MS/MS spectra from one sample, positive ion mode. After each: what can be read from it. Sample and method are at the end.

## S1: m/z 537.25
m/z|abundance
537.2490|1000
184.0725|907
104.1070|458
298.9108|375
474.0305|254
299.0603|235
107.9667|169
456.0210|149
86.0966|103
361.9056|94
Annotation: Fragments with one fitting formula: 104.1070 C5H14NO+, 86.0966 C5H12N+. Eluted at 13.5 min.

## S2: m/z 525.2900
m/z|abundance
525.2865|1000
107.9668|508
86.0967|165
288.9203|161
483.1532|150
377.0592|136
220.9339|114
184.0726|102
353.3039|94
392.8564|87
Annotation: Fragments with one fitting formula: 86.0967 C5H12N+. Eluted at 13.3 min.

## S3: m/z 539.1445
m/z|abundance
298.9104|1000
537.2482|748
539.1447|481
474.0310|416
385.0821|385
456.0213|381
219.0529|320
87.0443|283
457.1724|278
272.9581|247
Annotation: Fragments with one fitting formula: 87.0443 C4H7O2+. Eluted at 13.4 min.

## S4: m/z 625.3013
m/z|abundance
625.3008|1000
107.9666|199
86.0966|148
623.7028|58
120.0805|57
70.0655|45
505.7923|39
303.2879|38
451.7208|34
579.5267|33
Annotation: Fragments with one fitting formula: 120.0805 C8H10N+, 86.0966 C5H12N+, 70.0655 C4H8N+. Eluted at 13.2 min.

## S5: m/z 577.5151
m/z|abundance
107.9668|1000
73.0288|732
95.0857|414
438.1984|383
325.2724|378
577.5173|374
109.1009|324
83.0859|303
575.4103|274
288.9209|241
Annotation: Fragments with one fitting formula: 109.1009 C8H13+, 95.0857 C7H11+, 83.0859 C6H11+, 73.0288 C3H5O2+. Eluted at 14.3 min.

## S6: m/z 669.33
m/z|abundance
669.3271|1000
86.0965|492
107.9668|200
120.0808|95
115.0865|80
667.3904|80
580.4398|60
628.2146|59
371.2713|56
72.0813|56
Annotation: Fragments with one fitting formula: 120.0808 C8H10N+, 115.0865 C5H11N2O+, 86.0965 C5H12N+, 72.0813 C4H10N+. Eluted at 13.3 min.

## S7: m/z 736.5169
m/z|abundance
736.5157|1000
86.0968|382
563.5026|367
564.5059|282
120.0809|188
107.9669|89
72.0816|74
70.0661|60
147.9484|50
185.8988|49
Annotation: Fragments with one fitting formula: 120.0809 C8H10N+, 86.0968 C5H12N+, 72.0816 C4H10N+. Eluted at 12.9 min.

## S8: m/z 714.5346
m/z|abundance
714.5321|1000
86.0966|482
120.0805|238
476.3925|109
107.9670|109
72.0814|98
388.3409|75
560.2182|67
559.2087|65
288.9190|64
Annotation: Fragments with one fitting formula: 120.0805 C8H10N+, 86.0966 C5H12N+, 72.0814 C4H10N+. Eluted at 12.9 min.

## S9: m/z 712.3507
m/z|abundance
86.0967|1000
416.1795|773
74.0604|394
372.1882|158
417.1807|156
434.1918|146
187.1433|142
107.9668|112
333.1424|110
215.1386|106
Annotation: Fragments with one fitting formula: 86.0967 C5H12N+, 74.0604 C3H8NO+. Eluted at 13.9 min.

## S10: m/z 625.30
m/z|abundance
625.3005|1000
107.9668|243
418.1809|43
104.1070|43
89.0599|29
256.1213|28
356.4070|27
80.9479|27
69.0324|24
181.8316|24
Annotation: Fragments with one fitting formula: 104.1070 C5H14NO+, 89.0599 C4H9O2+. Eluted at 14.2 min.

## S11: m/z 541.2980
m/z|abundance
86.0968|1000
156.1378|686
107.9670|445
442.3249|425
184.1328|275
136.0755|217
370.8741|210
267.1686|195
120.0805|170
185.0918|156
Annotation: Fragments with one fitting formula: 120.0805 C8H10N+, 86.0968 C5H12N+. Eluted at 13.0 min.

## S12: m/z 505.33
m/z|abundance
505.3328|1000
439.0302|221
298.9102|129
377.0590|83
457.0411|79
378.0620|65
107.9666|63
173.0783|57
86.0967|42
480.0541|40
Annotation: Fragments with one fitting formula: 86.0967 C5H12N+. Eluted at 13.4 min.

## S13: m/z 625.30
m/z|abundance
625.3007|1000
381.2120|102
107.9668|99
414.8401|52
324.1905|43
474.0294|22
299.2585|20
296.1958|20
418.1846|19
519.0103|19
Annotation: Not annotated. Eluted at 13.7 min.

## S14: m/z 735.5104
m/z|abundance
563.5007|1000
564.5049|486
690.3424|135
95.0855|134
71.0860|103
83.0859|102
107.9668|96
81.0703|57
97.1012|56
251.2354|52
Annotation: Fragments with one fitting formula: 97.1012 C7H13+, 95.0855 C7H11+, 83.0859 C6H11+, 81.0703 C6H9+, 71.0860 C5H11+. Eluted at 13.9 min.

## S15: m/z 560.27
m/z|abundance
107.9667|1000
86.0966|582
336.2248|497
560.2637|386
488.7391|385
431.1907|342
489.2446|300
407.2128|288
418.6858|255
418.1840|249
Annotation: Fragments with one fitting formula: 86.0966 C5H12N+. Eluted at 13.0 min.

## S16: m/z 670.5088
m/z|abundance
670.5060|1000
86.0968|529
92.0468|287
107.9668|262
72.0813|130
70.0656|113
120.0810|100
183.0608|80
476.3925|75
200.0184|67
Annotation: Fragments with one fitting formula: 120.0810 C8H10N+, 86.0968 C5H12N+, 72.0813 C4H10N+, 70.0656 C4H8N+. Eluted at 12.9 min.

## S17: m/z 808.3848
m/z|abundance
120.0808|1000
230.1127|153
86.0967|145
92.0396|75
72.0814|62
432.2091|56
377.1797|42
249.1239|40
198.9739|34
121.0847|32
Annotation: Fragments with one fitting formula: 120.0808 C8H10N+, 86.0967 C5H12N+, 72.0814 C4H10N+. Eluted at 13.2 min.

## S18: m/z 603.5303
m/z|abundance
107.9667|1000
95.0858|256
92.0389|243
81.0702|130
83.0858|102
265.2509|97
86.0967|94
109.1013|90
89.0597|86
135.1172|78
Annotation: Fragments with one fitting formula: 135.1172 C10H15+, 109.1013 C8H13+, 95.0858 C7H11+, 89.0597 C4H9O2+, 86.0967 C5H12N+, 83.0858 C6H11+, 81.0702 C6H9+. Eluted at 13.8 min.

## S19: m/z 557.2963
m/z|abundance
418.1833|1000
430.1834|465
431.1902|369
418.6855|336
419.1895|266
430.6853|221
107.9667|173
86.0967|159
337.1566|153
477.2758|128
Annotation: Fragments with one fitting formula: 86.0967 C5H12N+. Eluted at 12.9 min.

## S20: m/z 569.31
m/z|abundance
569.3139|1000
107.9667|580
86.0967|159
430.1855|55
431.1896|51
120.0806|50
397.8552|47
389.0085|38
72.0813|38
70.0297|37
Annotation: Fragments with one fitting formula: 120.0806 C8H10N+, 86.0967 C5H12N+, 72.0813 C4H10N+, 70.0297 C3H4NO+. Eluted at 13.4 min.

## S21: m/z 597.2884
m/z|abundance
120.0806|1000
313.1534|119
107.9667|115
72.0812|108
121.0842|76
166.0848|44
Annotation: Fragments with one fitting formula: 120.0806 C8H10N+, 72.0812 C4H10N+. Eluted at 14.0 min.

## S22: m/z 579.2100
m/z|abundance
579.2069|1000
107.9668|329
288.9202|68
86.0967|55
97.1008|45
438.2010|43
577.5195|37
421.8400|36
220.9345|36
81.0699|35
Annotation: Fragments with one fitting formula: 97.1008 C7H13+, 86.0967 C5H12N+, 81.0699 C6H9+. Eluted at 13.7 min.

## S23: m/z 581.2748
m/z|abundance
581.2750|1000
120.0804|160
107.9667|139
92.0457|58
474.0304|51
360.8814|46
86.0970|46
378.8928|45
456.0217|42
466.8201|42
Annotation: Fragments with one fitting formula: 120.0804 C8H10N+, 86.0970 C5H12N+. Eluted at 13.6 min.

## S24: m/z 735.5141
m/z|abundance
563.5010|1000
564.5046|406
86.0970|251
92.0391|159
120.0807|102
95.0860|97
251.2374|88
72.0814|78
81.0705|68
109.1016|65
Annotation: Fragments with one fitting formula: 120.0807 C8H10N+, 109.1016 C8H13+, 95.0860 C7H11+, 86.0970 C5H12N+, 81.0705 C6H9+, 72.0814 C4H10N+. Eluted at 13.3 min.

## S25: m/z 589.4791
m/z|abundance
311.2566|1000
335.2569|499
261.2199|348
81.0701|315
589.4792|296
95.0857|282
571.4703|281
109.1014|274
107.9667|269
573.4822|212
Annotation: Fragments with one fitting formula: 109.1014 C8H13+, 95.0857 C7H11+, 81.0701 C6H9+. Eluted at 14.3 min.

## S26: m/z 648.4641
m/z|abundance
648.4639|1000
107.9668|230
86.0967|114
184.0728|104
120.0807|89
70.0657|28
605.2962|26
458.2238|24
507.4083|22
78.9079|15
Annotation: Fragments with one fitting formula: 120.0807 C8H10N+, 86.0967 C5H12N+, 70.0657 C4H8N+. Eluted at 12.9 min.

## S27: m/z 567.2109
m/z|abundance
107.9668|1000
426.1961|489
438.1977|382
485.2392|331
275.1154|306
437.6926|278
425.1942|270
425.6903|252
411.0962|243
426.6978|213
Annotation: No confident match or formula. Eluted at 13.6 min.

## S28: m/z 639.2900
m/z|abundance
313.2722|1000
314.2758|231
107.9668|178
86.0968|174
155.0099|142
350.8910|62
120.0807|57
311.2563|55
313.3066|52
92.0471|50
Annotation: Fragments with one fitting formula: 120.0807 C8H10N+, 86.0968 C5H12N+. Eluted at 13.1 min.

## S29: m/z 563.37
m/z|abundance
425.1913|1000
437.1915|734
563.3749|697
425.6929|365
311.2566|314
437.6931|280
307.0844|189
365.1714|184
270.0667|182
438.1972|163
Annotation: No confident match or formula. Eluted at 14.2 min.

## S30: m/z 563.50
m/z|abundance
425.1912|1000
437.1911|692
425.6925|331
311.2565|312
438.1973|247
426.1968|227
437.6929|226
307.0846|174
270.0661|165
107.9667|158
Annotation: No confident match or formula. Eluted at 14.2 min.

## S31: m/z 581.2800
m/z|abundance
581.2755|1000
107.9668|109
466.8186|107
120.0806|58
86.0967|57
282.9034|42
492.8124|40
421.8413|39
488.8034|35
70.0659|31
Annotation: Fragments with one fitting formula: 120.0806 C8H10N+, 86.0967 C5H12N+, 70.0659 C4H8N+. Eluted at 13.1 min.

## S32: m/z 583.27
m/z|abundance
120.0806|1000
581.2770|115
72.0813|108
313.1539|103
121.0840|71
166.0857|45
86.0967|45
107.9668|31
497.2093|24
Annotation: Fragments with one fitting formula: 120.0806 C8H10N+, 72.0813 C4H10N+. Eluted at 13.3 min.

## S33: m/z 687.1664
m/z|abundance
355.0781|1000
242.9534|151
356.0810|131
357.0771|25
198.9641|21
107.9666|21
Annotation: Not annotated. Eluted at 13.4 min.

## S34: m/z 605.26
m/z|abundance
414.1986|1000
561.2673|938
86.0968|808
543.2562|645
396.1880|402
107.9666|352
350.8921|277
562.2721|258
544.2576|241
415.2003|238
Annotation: Fragments with one fitting formula: 86.0968 C5H12N+. Eluted at 13.3 min.

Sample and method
Organism or sample type: Nostoc punctiforme
Acquired on: Q Exactive
Preparation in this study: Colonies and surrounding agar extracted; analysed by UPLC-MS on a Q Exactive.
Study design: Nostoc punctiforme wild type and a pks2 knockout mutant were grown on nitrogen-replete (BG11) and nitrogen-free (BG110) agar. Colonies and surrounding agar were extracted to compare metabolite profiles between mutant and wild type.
This injection: strain: ATCC 29133 (PCC 73102); genotype: wild type; extract: agar surrounding colonies
Dataset: Nostoc punctiforme ATCC 29133
